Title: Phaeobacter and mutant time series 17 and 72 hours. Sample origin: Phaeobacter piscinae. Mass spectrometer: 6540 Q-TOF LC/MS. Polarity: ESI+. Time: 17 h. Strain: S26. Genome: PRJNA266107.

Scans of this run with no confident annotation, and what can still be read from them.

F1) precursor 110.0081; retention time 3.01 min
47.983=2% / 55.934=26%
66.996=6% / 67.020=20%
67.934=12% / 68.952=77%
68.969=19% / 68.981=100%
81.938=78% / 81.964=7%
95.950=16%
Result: Reads as inorganic or metal-containing ion.

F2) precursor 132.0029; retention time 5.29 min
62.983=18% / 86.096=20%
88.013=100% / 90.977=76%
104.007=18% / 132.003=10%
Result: Reads as inorganic or metal-containing ion. This scan alone may not settle the call.

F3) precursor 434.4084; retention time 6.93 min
41.038=13% C3H5+ / 43.054=37% C3H7+
57.046=2% / 57.069=39% C4H9+
69.067=15% / 95.060=10% C5H7N2+
107.043=13% / 110.048=6%
126.127=15% C8H16N+ / 136.088=8%
152.117=6% C8H14N3+ / 186.221=91% C12H28N+
192.150=45% C11H18N3+ / 193.217=5%
195.149=68% C11H19N2O+ / 205.172=5%
211.879=3% / 221.202=22% C14H25N2+
250.185=9% / 291.276=24%
304.273=56% C19H34N3+ / 305.278=10%
307.275=56% C19H35N2O+ / 322.283=100% C19H36N3O+
322.873=9% / 332.303=10% C21H38N3+
346.968=4%
Result: Likely formula C27H51N3O ([M+H]+, ion C27H52N3O+).

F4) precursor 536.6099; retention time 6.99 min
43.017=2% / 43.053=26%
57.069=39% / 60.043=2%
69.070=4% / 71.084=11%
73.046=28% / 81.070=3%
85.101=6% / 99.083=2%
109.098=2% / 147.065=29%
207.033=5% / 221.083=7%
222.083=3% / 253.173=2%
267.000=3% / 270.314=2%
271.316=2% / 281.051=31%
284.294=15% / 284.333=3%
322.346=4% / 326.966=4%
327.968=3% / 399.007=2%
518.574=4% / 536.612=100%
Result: Tentative composition C37H78N+.

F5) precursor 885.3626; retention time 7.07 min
65.037=5% / 91.052=7%
119.051=3% / 119.085=100% C9H11+
182.102=4% / 227.049=4%
376.141=3% / 377.051=5%
385.157=5% / 393.160=5%
397.157=3% / 466.533=4%
471.405=3% / 493.164=3%
531.139=3% / 571.100=3%
571.164=7% / 611.195=5%
649.210=28% / 689.243=49%
690.239=5% / 729.278=21% C41H47O8P2+
766.974=3% / 767.288=64%
768.284=5% / 807.324=29% C47H53O8P2+ (C6H6 lost)
808.319=4% / 885.363=44% C53H59O8P2+ (precursor)
Result: [M+H]+ of C53H58O8P2; best candidate, uncertain: CC(C)(c1ccccc1)c1ccc(OP2(=O)OCC3(CO2)COP(=O)(Oc2ccc(C(C)(C)c4ccccc4)cc2C(C)(C)c2ccccc2)OC3)c(C(C)(C)c2ccccc2)c1.
Structure candidates for C53H58O8P2 [M+H]+, most likely first: CC(C)(c1ccccc1)c1ccc(OP2(=O)OCC3(CO2)COP(=O)(Oc2ccc(C(C)(C)c4ccccc4)cc2C(C)(C)c2ccccc2)OC3)c(C(C)(C)c2ccccc2)c1 52%; none of these 48%

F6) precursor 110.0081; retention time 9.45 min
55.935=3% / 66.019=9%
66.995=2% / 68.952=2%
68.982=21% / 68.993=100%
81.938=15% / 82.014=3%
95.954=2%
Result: Tentative composition CH4NO5+. Much of the strong signal is not assigned to this ion.

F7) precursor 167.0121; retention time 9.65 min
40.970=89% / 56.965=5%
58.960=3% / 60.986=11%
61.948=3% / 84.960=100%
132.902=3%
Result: Reads as inorganic or metal-containing ion.
